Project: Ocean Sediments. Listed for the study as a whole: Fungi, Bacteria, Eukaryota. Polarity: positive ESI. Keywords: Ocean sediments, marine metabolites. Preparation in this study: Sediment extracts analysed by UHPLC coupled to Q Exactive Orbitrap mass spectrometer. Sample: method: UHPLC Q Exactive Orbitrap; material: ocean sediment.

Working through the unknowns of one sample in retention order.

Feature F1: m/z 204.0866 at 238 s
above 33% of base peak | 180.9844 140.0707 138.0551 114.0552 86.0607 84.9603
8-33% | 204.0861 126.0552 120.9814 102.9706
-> Neutral losses: CH2O2 + H2O to 140.0707. The ion is C8H14NO5+.

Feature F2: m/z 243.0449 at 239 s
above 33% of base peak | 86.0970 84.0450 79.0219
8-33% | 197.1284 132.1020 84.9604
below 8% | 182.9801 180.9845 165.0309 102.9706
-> Fragments with one fitting formula: 84.0450 C4H6NO+. Possible markers: 84.0450 (glutamate or glutamine fragment).

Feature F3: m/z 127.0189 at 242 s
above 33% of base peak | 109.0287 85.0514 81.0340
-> The ion is C4H8NaOS+. This ion alone may not settle the call.
